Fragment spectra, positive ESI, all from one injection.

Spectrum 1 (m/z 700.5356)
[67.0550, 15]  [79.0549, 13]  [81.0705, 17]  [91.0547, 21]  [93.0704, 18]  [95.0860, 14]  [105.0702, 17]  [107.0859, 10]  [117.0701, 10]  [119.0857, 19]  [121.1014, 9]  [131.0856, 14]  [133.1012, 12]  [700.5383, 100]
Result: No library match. No confident formula. Small ions: 133.1012 C10H13+, 131.0856 C10H11+, 121.1014 C9H13+, 119.0857 C9H11+, 117.0701 C9H9+, 107.0859 C8H11+, 105.0702 C8H9+, 95.0860 C7H11+, 93.0704 C7H9+, 91.0547 C7H7+, 81.0705 C6H9+, 79.0549 C6H7+. Commonly read as 91.0547 (benzyl or tropylium), though other structures fit. It comes off at 1048 s.

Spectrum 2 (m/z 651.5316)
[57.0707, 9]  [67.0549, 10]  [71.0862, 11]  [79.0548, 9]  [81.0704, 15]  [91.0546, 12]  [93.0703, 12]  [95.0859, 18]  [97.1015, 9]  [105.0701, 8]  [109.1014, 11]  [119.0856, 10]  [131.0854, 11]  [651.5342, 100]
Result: Tentative composition C43H71O4+. It comes off at 1049 s.
Assigned peaks: 57.0707 = C4H9+; 67.0549 = C5H7+; 71.0862 = C5H11+; 79.0548 = C6H7+; 81.0704 = C6H9+; 91.0546 = C7H7+; 93.0703 = C7H9+; 95.0859 = C7H11+; 97.1015 = C7H13+; 105.0701 = C8H9+; 109.1014 = C8H13+; 119.0856 = C9H11+; 131.0854 = C10H11+; 651.5342 = precursor

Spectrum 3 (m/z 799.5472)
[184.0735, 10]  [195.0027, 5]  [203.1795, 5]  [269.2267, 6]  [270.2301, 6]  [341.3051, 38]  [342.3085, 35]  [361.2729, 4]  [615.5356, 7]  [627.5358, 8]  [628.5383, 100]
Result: Tentative composition C44H80O10P+. It comes off at 1049 s.

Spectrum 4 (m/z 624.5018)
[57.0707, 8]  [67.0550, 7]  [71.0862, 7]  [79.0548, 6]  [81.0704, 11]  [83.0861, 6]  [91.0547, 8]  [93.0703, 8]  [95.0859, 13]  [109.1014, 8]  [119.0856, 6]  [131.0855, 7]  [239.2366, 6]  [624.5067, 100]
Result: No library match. No confident formula. Small ions: 131.0855 C10H11+, 119.0856 C9H11+, 109.1014 C8H13+, 95.0859 C7H11+, 93.0703 C7H9+, 91.0547 C7H7+, 83.0861 C6H11+, 81.0704 C6H9+, 79.0548 C6H7+, 71.0862 C5H11+, 67.0550 C5H7+. Commonly read as 91.0547 (benzyl or tropylium), though other structures fit. It comes off at 1054 s.

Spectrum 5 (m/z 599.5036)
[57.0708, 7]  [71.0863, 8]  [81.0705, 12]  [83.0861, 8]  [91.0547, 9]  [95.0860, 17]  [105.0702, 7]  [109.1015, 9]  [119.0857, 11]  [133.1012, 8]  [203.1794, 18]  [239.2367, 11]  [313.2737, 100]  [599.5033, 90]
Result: Tentative composition C39H67O4+. Class: Glycerolipids. It comes off at 1065 s.
Assigned peaks: 57.0708 = C4H9+; 71.0863 = C5H11+; 81.0705 = C6H9+; 83.0861 = C6H11+; 91.0547 = C7H7+; 95.0860 = C7H11+; 105.0702 = C8H9+; 109.1015 = C8H13+; 119.0857 = C9H11+; 133.1012 = C10H13+; 203.1794 = C15H23+; 239.2367 = C16H31O+; 313.2737 = C19H37O3+; 599.5033 = precursor

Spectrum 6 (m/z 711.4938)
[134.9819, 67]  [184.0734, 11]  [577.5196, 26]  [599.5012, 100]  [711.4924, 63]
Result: C38H73NaO8P+; most likely C38H73O8P as [M+Na]+. No structure assigned. Class: Glycerophospholipids. It comes off at 1066 s.
Assigned peaks: 134.9819 = CH5NaO4P+; 577.5196 = C37H69O4+; 599.5012 = C37H68NaO4+; 711.4924 = precursor
Ranked candidates for C38H73O8P [M+Na]+: CCCCCCCCC=CCCCCCCCC(=O)OC(COC(=O)CCCCCCCCCCCCCCC)COP(=O)(O)OC: 22%; CCCCCCCCC=CCCCCCCCCCC(=O)OC(COC(=O)CCCCCCCCCCCCC)COP(=O)(O)OC: 6%; CCCCCCCCCC=CCCCCCCCC(=O)OC(COC(=O)CCCCCCCCCCCCCC)COP(=O)(O)OC: 6%; CCCCCCCCC=CCCCCCCCCCCCC(=O)OC(COC(=O)CCCCCCCCCCC)COP(=O)(O)OC: 5%; CCCCCCC=CCCCCCCCC(=O)OC(COC(=O)CCCCCCCCCCCCCCCCC)COP(=O)(O)OC: 4%; other: 57%

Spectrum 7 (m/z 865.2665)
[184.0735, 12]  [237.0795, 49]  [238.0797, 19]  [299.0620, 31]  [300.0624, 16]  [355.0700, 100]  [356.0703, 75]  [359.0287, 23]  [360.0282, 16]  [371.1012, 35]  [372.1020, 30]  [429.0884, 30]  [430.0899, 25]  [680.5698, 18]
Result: Reads as siloxane background ion. It comes off at 1068 s.

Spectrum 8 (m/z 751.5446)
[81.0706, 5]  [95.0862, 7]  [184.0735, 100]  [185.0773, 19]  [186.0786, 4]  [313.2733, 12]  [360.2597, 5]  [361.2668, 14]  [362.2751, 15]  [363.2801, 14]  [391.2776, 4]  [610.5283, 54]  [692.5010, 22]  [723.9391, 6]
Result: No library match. No confident formula. Small ions: 95.0862 C7H11+, 81.0706 C6H9+. It comes off at 1069 s.

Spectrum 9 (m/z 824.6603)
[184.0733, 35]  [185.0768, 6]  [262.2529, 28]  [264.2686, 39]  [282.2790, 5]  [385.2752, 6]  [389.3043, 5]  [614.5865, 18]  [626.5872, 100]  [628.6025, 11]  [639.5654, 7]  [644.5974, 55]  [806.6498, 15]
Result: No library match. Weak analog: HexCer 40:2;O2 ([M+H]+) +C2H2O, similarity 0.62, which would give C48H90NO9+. No confident formula. Mass differences fit H2O to 806.6498, C6H12O6 to 644.5974. It comes off at 1073 s.

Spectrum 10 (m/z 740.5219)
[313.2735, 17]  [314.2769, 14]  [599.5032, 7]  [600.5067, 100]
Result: Composition C41H75NO8P+; not identified further. It comes off at 1073 s.

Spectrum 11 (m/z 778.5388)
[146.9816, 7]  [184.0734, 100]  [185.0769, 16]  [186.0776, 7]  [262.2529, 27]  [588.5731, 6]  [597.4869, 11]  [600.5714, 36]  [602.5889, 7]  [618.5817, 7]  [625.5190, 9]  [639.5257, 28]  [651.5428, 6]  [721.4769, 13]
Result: C44H77NO8P+; most likely C44H76NO8P as [M+H]+. No structure assigned. It comes off at 1074 s.
Assigned peaks: 262.2529 = C18H32N+; 588.5731 = C39H74NO2+; 600.5714 = C40H74NO2+

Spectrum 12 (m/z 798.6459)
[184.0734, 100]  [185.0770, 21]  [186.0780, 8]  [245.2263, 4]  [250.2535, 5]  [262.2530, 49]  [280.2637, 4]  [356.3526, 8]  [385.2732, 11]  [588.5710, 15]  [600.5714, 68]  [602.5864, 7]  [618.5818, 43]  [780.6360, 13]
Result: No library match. No confident formula. Mass differences fit H2O to 780.6360, C6H12O6 to 618.5818. It comes off at 1075 s.

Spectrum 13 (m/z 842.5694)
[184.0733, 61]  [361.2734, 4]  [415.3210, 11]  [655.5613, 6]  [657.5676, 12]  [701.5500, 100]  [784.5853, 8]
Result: Tentative composition C49H81NO8P+. It comes off at 1076 s.
Assigned peaks: 361.2734 = C23H37O3+; 415.3210 = C27H43O3+; 701.5500 = C47H73O4+

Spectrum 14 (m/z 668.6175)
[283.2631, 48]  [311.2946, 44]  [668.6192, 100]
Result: Tentative composition C41H82NO5+. It comes off at 1077 s.
Assigned peaks: 283.2631 = C18H35O2+; 311.2946 = C20H39O2+; 668.6192 = precursor

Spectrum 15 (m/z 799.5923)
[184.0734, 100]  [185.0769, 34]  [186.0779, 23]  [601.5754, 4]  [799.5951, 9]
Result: Tentative composition C42H85N2NaO8P+. This ion alone may not settle the call. It comes off at 1079 s.
Assigned peaks: 601.5754 = C37H77O5+; 799.5951 = precursor

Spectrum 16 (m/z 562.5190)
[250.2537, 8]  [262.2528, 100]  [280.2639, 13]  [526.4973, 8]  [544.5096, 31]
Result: Composition C36H68NO3+; not identified further. It comes off at 1080 s.
Assigned peaks: 250.2537 = C17H32N+; 262.2528 = C18H32N+; 280.2639 = C18H34NO+; 526.4973 = C36H64NO+; 544.5096 = C36H66NO2+

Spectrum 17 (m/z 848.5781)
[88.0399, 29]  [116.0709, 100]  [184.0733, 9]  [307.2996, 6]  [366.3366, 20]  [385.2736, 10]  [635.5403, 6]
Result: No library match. No confident formula. Small ions: 116.0709 C5H10NO2+, 88.0399 C3H6NO2+. It comes off at 1080 s.

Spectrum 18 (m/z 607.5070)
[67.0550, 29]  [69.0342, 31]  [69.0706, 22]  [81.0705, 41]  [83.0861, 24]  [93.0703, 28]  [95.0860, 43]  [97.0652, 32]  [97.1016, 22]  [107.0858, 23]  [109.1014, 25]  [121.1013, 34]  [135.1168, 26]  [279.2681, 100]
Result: Tentative composition C41H67O3+. It comes off at 1081 s.
Assigned peaks: 67.0550 = C5H7+; 69.0342 = C4H5O+; 69.0706 = C5H9+; 81.0705 = C6H9+; 83.0861 = C6H11+; 93.0703 = C7H9+; 95.0860 = C7H11+; 97.0652 = C6H9O+; 97.1016 = C7H13+; 107.0858 = C8H11+; 109.1014 = C8H13+; 121.1013 = C9H13+; 135.1168 = C10H15+; 279.2681 = C19H35O+

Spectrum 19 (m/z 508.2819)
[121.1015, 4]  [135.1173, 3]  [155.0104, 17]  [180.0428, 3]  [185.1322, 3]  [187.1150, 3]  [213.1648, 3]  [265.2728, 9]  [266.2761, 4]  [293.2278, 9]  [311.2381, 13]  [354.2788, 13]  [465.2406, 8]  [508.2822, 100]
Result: Tentative composition C27H43NO6P+. This ion alone may not settle the call. It comes off at 1083 s.
Assigned peaks: 121.1015 = C9H13+; 135.1173 = C10H15+; 155.0104 = C3H8O5P+; 180.0428 = C5H11NO4P+; 185.1322 = C14H17+; 311.2381 = C22H31O+; 354.2788 = C24H36NO+; 465.2406 = C25H38O6P+; 508.2822 = precursor

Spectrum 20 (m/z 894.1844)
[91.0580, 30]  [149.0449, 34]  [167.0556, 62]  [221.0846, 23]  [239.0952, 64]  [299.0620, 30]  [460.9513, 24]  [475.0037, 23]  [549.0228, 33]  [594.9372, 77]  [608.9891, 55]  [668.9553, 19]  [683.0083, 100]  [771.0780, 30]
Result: Reads as siloxane background ion. This scan alone may not settle the call. It comes off at 1084 s.

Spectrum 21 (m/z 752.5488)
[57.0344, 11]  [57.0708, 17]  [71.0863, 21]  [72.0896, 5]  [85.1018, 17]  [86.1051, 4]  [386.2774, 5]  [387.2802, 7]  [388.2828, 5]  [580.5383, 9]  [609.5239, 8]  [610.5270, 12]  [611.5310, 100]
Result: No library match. No confident formula. Mass differences fit C2H8NO4P to 611.5310. Small ions: 85.1018 C6H13+. It comes off at 1088 s.

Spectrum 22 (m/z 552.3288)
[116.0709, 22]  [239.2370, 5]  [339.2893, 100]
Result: C26H51NO9P+; most likely C26H50NO9P as [M+H]+. No structure assigned. Class: Glycerophospholipids. It comes off at 1088 s.
Assigned peaks: 116.0709 = C5H10NO2+; 239.2370 = C16H31O+; 339.2893 = C21H39O3+
Ranked candidates for C26H50NO9P [M+H]+: CCCCCCCCC=CCCCCCCCC(=O)OCC(COCC)OP(=O)(O)OCC(N)C(=O)O: 6%; CCCCCCCCC=CCCCCCCCC(=O)OCC(O)COP(=O)(O)OCC(N)C(=O)OCC (in silico): 4%; other: 90%

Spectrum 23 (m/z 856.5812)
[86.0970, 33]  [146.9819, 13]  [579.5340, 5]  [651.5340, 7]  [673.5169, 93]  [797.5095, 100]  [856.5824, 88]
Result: C48H84NNaO8P+; most likely C48H84NO8P as [M+Na]+. No structure assigned. Class: Glycerophospholipids. It comes off at 1090 s.
Assigned peaks: 86.0970 = C5H12N+; 146.9819 = C2H5NaO4P+; 797.5095 = C45H75NaO8P+; 856.5824 = precursor

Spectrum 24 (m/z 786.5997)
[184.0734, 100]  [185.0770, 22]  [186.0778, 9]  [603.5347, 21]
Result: Tentative composition C44H85NO8P+. Class: Glycerophospholipids. It comes off at 1095 s.
Assigned peaks: 603.5347 = C39H71O4+

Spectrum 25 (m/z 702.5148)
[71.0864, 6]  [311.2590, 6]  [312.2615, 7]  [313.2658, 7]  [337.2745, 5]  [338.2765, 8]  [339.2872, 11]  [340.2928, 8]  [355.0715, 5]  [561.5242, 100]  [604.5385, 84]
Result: Probably PA 36:2, C39H73O8P, as [M+H]+. The selected precursor is its M+1 isotope peak. It comes off at 1114 s.

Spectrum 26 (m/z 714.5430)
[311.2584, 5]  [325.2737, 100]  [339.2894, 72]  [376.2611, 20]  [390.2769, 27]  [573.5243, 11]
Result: Tentative composition C40H77NO7P+. It comes off at 1119 s.
Assigned peaks: 311.2584 = C19H35O3+; 325.2737 = C20H37O3+; 339.2894 = C21H39O3+; 376.2611 = C19H39NO4P+; 390.2769 = C20H41NO4P+; 573.5243 = C38H69O3+

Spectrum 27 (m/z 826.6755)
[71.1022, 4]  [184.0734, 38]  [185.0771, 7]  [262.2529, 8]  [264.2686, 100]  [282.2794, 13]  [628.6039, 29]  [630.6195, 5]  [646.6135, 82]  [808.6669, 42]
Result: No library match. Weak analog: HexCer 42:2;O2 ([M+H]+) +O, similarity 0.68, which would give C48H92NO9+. No confident formula. Mass differences fit H2O to 808.6669, C6H12O6 to 646.6135. It comes off at 1121 s.

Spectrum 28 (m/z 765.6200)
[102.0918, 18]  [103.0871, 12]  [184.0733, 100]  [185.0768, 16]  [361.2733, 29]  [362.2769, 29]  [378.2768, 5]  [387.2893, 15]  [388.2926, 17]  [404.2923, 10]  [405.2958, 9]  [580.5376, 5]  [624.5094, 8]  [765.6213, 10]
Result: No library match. No confident formula. Small ions: 103.0871 C4H11N2O+, 102.0918 C5H12NO+. It comes off at 1123 s.

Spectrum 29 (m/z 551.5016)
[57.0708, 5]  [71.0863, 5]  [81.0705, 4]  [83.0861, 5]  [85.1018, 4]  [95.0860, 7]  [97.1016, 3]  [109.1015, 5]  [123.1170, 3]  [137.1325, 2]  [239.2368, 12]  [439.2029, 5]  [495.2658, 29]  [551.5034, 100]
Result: Tentative composition C35H67O4+. This scan alone may not settle the call. It comes off at 1125 s.
Assigned peaks: 57.0708 = C4H9+; 71.0863 = C5H11+; 81.0705 = C6H9+; 83.0861 = C6H11+; 85.1018 = C6H13+; 95.0860 = C7H11+; 97.1016 = C7H13+; 109.1015 = C8H13+; 123.1170 = C9H15+; 137.1325 = C10H17+; 239.2368 = C16H31O+; 551.5034 = precursor

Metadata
Species: Mus musculus
MS platform: Q Exactive
Study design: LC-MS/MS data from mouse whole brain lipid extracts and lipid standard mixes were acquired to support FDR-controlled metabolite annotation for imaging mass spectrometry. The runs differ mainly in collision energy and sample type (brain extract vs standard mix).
Extract: chloroform lipid extract, 3x diluted
Genotype: wild type
Material: whole brain
Data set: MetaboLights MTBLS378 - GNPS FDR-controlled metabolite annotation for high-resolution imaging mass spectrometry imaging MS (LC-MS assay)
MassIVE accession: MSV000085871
